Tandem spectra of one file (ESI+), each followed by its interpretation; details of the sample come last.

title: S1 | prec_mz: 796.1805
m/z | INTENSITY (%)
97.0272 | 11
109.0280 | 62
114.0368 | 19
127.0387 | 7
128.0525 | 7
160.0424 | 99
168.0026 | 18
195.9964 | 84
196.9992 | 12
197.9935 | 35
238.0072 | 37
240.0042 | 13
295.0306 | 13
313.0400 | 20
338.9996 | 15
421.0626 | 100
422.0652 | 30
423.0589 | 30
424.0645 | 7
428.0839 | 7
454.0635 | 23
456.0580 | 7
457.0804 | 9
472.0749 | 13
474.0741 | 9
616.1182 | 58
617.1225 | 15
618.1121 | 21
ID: Neutral losses: C6H12O6 to 616.1182, C12H20O10 to 472.0749. Formula: undetermined. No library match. It comes off at 183 s.

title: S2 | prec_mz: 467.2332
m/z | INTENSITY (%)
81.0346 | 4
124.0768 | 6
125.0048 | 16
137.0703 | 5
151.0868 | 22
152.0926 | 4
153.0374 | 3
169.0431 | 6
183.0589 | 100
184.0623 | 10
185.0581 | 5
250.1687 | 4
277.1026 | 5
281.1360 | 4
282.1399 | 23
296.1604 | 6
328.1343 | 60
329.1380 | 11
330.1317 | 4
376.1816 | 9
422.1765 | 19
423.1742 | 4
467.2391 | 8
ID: Neutral losses: C2H7N to 422.1765. Low-mass fragments fit 124.0768 C7H10NO+. Formula: undetermined. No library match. It comes off at 188 s.

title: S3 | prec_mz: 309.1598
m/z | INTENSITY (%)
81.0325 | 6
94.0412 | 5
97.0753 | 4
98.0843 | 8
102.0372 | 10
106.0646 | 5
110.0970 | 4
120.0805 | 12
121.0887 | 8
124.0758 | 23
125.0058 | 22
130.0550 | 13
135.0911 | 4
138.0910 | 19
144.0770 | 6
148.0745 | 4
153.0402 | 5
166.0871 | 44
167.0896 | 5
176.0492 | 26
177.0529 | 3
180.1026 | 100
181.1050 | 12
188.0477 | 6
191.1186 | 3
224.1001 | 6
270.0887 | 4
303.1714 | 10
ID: Low-mass fragments fit 120.0805 C8H10N+, 106.0646 C7H8N+. Formula: undetermined. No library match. It comes off at 175 s.

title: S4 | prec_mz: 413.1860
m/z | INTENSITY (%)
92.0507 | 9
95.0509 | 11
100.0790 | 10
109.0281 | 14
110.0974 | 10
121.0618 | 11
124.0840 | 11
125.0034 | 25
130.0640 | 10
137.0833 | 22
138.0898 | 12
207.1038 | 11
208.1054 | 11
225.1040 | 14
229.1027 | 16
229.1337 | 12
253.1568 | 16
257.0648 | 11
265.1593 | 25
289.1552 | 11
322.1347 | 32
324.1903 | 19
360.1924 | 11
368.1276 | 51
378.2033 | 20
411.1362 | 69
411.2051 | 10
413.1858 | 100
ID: Neutral losses: C2H7N to 368.1276. Low-mass fragments fit 110.0974 C7H12N+. Formula: undetermined. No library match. It comes off at 160 s.

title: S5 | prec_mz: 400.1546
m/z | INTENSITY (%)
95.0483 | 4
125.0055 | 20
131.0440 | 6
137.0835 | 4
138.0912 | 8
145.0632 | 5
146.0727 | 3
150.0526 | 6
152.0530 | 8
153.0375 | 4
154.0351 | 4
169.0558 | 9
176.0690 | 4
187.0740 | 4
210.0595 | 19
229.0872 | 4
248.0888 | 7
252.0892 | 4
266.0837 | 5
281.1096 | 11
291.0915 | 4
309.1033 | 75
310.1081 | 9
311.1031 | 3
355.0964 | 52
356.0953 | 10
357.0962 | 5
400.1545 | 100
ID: Neutral losses: C2H7N to 355.0964. Tentative formulas, best first: C17H26N3O6S+ 0.14. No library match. It comes off at 158 s.

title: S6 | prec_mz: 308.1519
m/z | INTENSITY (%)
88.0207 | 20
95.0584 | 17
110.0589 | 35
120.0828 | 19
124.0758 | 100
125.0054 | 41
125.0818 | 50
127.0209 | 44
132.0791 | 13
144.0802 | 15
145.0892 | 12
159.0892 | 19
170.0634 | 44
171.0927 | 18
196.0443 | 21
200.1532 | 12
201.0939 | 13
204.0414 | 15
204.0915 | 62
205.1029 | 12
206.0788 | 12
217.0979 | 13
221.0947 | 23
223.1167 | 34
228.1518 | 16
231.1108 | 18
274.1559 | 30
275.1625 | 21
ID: Low-mass fragments fit 144.0802 C10H10N+. Formula: undetermined. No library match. It comes off at 168 s.

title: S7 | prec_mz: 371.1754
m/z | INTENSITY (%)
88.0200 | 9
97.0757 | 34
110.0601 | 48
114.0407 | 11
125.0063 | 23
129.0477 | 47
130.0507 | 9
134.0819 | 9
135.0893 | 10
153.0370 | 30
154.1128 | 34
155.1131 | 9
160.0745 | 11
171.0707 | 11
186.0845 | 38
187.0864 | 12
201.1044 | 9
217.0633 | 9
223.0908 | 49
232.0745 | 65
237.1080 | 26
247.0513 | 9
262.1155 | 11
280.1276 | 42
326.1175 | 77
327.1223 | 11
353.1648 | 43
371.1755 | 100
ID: Neutral losses: H2O to 353.1648, C2H7N to 326.1175. Low-mass fragments fit 97.0757 C5H9N2+. Tentative formulas, best first: C16H27N4O4S+ 0.08. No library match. It comes off at 159 s.

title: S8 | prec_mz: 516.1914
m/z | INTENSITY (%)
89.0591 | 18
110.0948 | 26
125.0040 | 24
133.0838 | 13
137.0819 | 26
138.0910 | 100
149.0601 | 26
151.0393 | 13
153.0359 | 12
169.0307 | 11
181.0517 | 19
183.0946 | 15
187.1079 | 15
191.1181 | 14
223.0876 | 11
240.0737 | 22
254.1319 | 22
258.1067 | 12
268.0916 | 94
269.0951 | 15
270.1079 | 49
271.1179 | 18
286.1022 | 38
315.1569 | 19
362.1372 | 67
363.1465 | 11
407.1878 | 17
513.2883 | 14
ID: Low-mass fragments fit 89.0591 C4H9O2+. Possible markers: 89.0591 (polyethylene glycol unit). Formula: undetermined. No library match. It comes off at 169 s.

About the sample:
Sample origin: Homo sapiens
MS platform: maXis
Preparation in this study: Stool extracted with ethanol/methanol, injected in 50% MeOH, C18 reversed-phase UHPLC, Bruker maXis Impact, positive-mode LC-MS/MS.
Sample: material: stool; recent antibiotic use: <1 month; extract: ethanol extraction
Project: CMI - UVA Fecal Metabolomics 10.11.2018
Keywords: CMI, GNPS, Fecal, Metabolomics
MassIVE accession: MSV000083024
